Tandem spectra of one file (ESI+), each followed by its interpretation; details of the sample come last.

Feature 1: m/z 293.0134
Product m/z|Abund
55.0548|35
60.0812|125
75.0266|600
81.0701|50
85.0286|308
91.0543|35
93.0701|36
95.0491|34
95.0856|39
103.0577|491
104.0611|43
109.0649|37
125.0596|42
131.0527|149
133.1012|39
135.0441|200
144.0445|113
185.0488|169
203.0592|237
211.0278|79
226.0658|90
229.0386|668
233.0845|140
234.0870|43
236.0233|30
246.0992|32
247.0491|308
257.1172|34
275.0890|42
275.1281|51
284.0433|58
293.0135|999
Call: Ion formula C9H10N4NaO2S2+; adduct and structure open. Another ion of the same compound would help confirm this. RT 128 s.

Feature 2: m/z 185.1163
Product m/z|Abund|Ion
55.0548|67|C4H7+
57.0340|510|C3H5O+
67.0546|61|C5H7+
69.0703|57|C5H9+
71.0495|257|C4H7O+
76.0396|52|
79.0545|234|C6H7+
81.0701|117|C6H9+
83.0857|999|C6H11+
84.9599|165|
93.0700|332|C7H9+
95.0492|92|C6H7O+
97.0649|215|C6H9O+
102.9703|48|
105.0700|156|C8H9+
107.0856|620|C8H11+
109.0649|165|C7H9O+
111.0805|186|C7H11O+
114.1278|70|
121.1013|448|C9H13+
123.0806|49|C8H11O+
125.0598|75|C7H9O2+
125.1074|97|
126.0914|404|
131.0856|100|C10H11+
135.0442|171|
139.1118|100|C9H15O+
143.1181|46|
149.0963|604|C10H13O+
150.0074|72|
167.1068|389|C10H15O2+
168.0179|40|
173.0235|42|
Call: Likely formula C10H16O3 ([M+H]+, ion C10H17O3+). RT 129 s.

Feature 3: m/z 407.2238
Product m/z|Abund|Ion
60.0813|118|C3H10N+
85.0286|999|C4H5O2+
95.0858|50|C7H11+
107.0854|41|C8H11+
121.1014|75|C9H13+
125.0962|231|C8H13O+
130.0865|138|C6H12NO2+
135.1173|56|C10H15+
143.1069|68|C8H15O2+
144.1019|137|C7H14NO2+
177.1639|230|C13H21+
195.1384|52|C12H19O2+
195.1751|40|C13H23O+
227.1280|377|C12H19O4+
231.1497|56|
407.2217|865|C18H35N2O6S+ (precursor)
Call: Best ion formula, uncertain: C18H35N2O6S+. A better scan would help confirm this. RT 129 s.

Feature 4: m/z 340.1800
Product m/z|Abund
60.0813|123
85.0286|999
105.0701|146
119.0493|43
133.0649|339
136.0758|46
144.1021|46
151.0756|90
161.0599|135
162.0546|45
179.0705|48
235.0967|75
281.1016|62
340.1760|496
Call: By mass alone: 105.0701 C8H9+, 85.0286 C4H5O2+, 60.0813 C3H10N+. Possible markers: 85.0286 (the acylcarnitine marker). No confident formula. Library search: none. RT 130 s.

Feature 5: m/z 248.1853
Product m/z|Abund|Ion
60.0449|999|C2H6NO+
67.0546|117|C5H7+
70.0656|120|C4H8N+
79.0545|53|C6H7+
81.0701|189|C6H9+
84.0446|298|C4H6NO+
91.0544|319|C7H7+
93.0699|131|C7H9+
95.0856|123|C7H11+
97.0649|48|C6H9O+
102.0551|188|C4H8NO2+
107.0856|79|C8H11+
109.1012|55|C8H13+
119.0857|54|C9H11+
121.0650|46|C8H9O+
121.1015|55|C9H13+
129.0658|166|
130.0500|238|C5H8NO3+
133.1014|53|C10H13+
135.1169|87|C10H15+
136.0759|117|C8H10NO+
137.0963|55|C9H13O+
146.0602|80|
149.1327|90|C11H17+
159.1170|79|C12H15+
167.1070|72|C10H15O2+
177.1274|55|C12H17O+
182.1540|165|C11H20NO+
186.1494|54|C10H20NO2+
190.0498|90|
194.1541|418|C12H20NO+
195.1386|74|C12H19O2+
200.1646|76|C11H22NO2+
212.1648|383|C12H22NO2+
230.1753|748|C12H24NO3+
248.1858|944|C12H26NO4+ (precursor)
Call: Tentatively the lipid SPB 12:1;O4 (C12H25NO4, [M+H]+). RT 130 s.

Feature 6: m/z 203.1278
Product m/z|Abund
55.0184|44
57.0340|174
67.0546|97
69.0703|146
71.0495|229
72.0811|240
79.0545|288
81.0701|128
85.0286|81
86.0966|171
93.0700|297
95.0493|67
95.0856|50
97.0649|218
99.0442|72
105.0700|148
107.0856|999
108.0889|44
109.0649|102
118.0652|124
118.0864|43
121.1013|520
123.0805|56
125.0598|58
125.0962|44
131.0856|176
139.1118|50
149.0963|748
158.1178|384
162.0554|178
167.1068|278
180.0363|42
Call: Neutral losses: 2 H2O to 167.1068, 3 H2O to 149.0963. By mass alone: 158.1178 C8H16NO2+, 118.0652 C8H8N+, 99.0442 C5H7O2+, 97.0649 C6H9O+, 95.0856 C7H11+, 86.0966 C5H12N+, 85.0286 C4H5O2+, 81.0701 C6H9+, 72.0811 C4H10N+, 71.0495 C4H7O+, 69.0703 C5H9+, 67.0546 C5H7+, 57.0340 C3H5O+. Possible markers: 86.0966 (leucine or isoleucine immonium). No confident formula. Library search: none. RT 130 s.

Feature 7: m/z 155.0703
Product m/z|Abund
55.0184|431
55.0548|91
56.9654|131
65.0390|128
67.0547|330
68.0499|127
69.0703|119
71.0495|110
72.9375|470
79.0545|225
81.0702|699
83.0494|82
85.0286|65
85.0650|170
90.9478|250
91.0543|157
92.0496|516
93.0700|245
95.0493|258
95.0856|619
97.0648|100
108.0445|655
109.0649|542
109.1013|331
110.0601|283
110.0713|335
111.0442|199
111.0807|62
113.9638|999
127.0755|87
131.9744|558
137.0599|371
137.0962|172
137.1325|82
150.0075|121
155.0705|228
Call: Ion formula C8H11O3+; adduct and structure open. RT 131 s.

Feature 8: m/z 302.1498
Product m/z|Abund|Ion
60.0812|75|C3H10N+
70.0655|210|C4H8N+
71.0859|49|C5H11+
81.0701|131|C6H9+
84.0810|67|C5H10N+
85.0286|272|C4H5O2+
99.0805|442|C6H11O+
114.0550|215|C5H8NO2+
116.0707|230|C5H10NO2+
130.0652|130|C9H8N+
132.0808|215|C9H10N+
137.0598|205|C8H9O2+
141.0183|103|
144.0809|160|C10H10N+
159.0918|999|C10H11N2+
166.1229|45|C10H16NO+
170.0602|271|C11H8NO+
171.0766|56|C7H11N2O3+
172.0758|65|C11H10NO+
198.1490|49|
243.1235|53|
257.1287|48|C15H17N2O2+
285.1231|536|C16H17N2O3+
286.1263|40|
302.1495|79|C16H20N3O3+ (precursor)
Call: [M+H]+ of C16H19N3O3; probably trp-pro, NC(Cc1c[nH]c2ccccc12)C(=O)N1CCCC1C(=O)O or a near isomer. Class: Carboxylic acids and derivatives. RT 131 s.
Structure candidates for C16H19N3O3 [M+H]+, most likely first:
  trp-pro, NC(Cc1c[nH]c2ccccc12)C(=O)N1CCCC1C(=O)O (0.89)
  something else (0.11)

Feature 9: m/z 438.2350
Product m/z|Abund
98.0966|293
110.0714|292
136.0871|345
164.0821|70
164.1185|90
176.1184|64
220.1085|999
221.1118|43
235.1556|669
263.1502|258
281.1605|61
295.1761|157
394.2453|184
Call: Neutral losses: CO2 to 394.2453, C8H13NO5 to 235.1556. By mass alone: 136.0871 C7H10N3+, 110.0714 C5H8N3+, 98.0966 C6H12N+. Possible markers: 110.0714 (histidine immonium). Tentative formulas, best first: C20H32N5O6+, score 0.16. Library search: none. RT 133 s.

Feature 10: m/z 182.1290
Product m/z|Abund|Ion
56.9653|12|
79.0545|7|C6H7+
81.0701|8|C6H9+
86.0966|10|C5H12N+
93.0699|12|C7H9+
105.0336|29|
106.0369|61|
112.1121|16|C7H14N+
113.9637|57|
121.1012|9|
124.0506|26|C5H6N3O+
126.0663|140|C5H8N3O+
131.9743|26|
135.0806|16|
139.0741|174|C6H9N3O+•
140.0820|71|C6H10N3O+
141.9588|12|
154.1339|9|C8H16N3+
158.1178|7|
159.9693|15|
182.1289|999|C9H16N3O+ (precursor)
Call: Likely formula C9H15N3O ([M+H]+, ion C9H16N3O+). RT 134 s.

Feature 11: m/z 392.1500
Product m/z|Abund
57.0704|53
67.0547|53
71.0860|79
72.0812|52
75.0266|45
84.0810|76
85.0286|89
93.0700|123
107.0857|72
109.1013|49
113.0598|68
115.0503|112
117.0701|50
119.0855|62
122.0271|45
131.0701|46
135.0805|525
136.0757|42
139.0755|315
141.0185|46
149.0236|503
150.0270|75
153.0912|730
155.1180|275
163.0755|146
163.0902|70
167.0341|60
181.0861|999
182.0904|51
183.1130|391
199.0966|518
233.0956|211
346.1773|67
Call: By mass alone: 119.0855 C9H11+, 117.0701 C9H9+, 115.0503 C4H7N2O2+, 107.0857 C8H11+, 93.0700 C7H9+, 85.0286 C4H5O2+, 84.0810 C5H10N+, 72.0812 C4H10N+, 71.0860 C5H11+, 67.0547 C5H7+, 57.0704 C4H9+. No confident formula. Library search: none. RT 134 s.

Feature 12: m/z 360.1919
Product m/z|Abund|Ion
70.0655|999|C4H8N+
85.0285|46|C4H5O2+
86.0966|90|C5H12N+
116.0707|174|C5H10NO2+
120.0809|342|C8H10N+
201.1235|42|C9H17N2O3+
213.1237|598|C10H17N2O3+
217.1341|364|C13H17N2O+
245.1288|300|C14H17N2O2+
360.1892|80|C19H26N3O4+ (precursor)
Call: [M+H]+ of C19H25N3O4; probably Phe-Pro-Pro, NC(Cc1ccccc1)C(=O)N1CCCC1C(=O)N1CCCC1C(=O)O or a near isomer. Class: Polypeptides. RT 135 s.
Structure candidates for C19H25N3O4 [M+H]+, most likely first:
  Phe-Pro-Pro, NC(Cc1ccccc1)C(=O)N1CCCC1C(=O)N1CCCC1C(=O)O (0.74)
  something else (0.26)

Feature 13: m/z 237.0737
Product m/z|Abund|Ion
56.9653|101|
85.0650|254|C5H9O+
97.0285|67|C5H5O2+
98.9754|83|
105.0701|50|C8H9+
107.0856|62|C8H11+
109.0650|65|C7H9O+
111.0054|216|C3H4NaO3+
113.0599|114|C6H9O2+
116.9860|70|
130.0653|482|
131.0688|51|
131.0854|55|
132.0810|54|
133.0649|426|C9H9O+
134.9967|50|
135.0805|145|C9H11O+
137.0599|157|C8H9O2+
145.1016|52|
149.0577|146|C7H10NaO2+
149.0963|53|
150.0076|138|
161.0598|80|C10H9O2+
168.0182|57|
170.9968|50|
173.0235|49|
173.0960|54|
176.0707|135|
177.0908|167|
179.0705|456|C10H11O3+
189.0074|80|
190.9866|65|
191.1064|281|
219.1013|124|
219.1365|55|
237.0736|999|C10H14NaO5+ (precursor)
Call: Ion formula C10H14NaO5+; adduct and structure open. Another ion of the same compound would help confirm this. RT 135 s.

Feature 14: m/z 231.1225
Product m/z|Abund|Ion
55.0548|181|C4H7+
57.0340|131|C3H5O+
67.0548|41|C5H7+
69.0702|176|C5H9+
72.0811|282|
79.0546|67|C6H7+
81.0700|57|C6H9+
83.0857|999|C6H11+
84.0446|41|
85.0285|62|C4H5O2+
86.0967|46|
91.0544|44|C7H7+
93.0700|117|C7H9+
95.0855|120|C7H11+
98.9755|48|
107.0857|106|C8H11+
111.0806|570|C7H11O+
121.0652|51|C8H9O+
129.0910|137|C7H13O2+
131.0859|42|C10H11+
135.1171|52|C10H15+
139.0756|103|C8H11O2+
149.0967|59|C10H13O+
157.0864|218|C8H13O3+
167.1068|49|C10H15O2+
175.0967|772|C8H15O4+
177.0907|54|C11H13O2+
184.1692|52|
189.1044|81|
212.1649|78|
213.0437|49|
213.1123|408|C11H17O4+
231.1230|445|C11H19O5+ (precursor)
Call: Likely formula C11H18O5 ([M+H]+, ion C11H19O5+). RT 136 s.
Structure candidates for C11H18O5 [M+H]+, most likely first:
  8-(oxiran-2-ylmethoxy)-8-oxooctanoic acid, O=C(O)CCCCCCC(=O)OCC1CO1 (0.28)
  something else (0.72)

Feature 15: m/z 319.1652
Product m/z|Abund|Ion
60.0813|161|C3H10N+
85.0286|999|C4H5O2+
130.0652|818|C9H8N+
144.1020|59|C7H14NO2+
176.0707|311|C10H10NO2+
260.0916|162|C14H14NO4+
319.1651|766|C17H23N2O4+ (precursor)
Call: Tentatively C[N+](C)(C)CC(CC(=O)[O-])OC(=O)Cc1c[nH]c2ccccc12 (C17H22N2O4, [M+H]+). Class: Indoles and derivatives. RT 137 s.
Structure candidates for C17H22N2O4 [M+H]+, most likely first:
  C[N+](C)(C)CC(CC(=O)[O-])OC(=O)Cc1c[nH]c2ccccc12 (0.63)
  something else (0.37)

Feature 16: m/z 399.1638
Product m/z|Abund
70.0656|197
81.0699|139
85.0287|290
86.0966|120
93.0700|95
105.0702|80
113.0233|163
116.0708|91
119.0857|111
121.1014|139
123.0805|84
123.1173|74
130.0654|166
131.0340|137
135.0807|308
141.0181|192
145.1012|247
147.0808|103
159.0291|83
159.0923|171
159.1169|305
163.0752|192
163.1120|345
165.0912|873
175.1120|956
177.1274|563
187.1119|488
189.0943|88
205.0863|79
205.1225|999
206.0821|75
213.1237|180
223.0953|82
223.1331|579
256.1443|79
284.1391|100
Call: Neutral losses: C6H8O6 to 223.1331. By mass alone: 163.1120 C11H15O+, 159.1169 C12H15+, 159.0923 C10H11N2+, 145.1012 C11H13+, 135.0807 C9H11O+, 130.0654 C9H8N+, 123.1173 C9H15+, 121.1014 C9H13+, 119.0857 C9H11+, 116.0708 C5H10NO2+, 113.0233 C5H5O3+, 105.0702 C8H9+, 93.0700 C7H9+, 86.0966 C5H12N+, 85.0287 C4H5O2+, 81.0699 C6H9+, 70.0656 C4H8N+. Possible markers: 159.0923 (tryptophan immonium), 130.0654 (indole methylene), 70.0656 (proline immonium). Tentative formulas, best first: C15H23N6O7+, score 0.08. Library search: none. RT 140 s.

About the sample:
Sample origin: Homo sapiens
Mass spectrometer: Q Exactive
Study design: Metabolomics of human urine, feces and swabs of skin, oral, nasal, anal and vaginal sites from women living along an urbanization gradient, from jungle villages to the city. The design compares rural and urban living within each body site.
Sample: method: C18 positive ESI, Q Exactive; clinical group: healthy; extract: methanol; material: urine
Study: Amerindians UrbanizationGradient
Tags: feces, urine, skin, urban
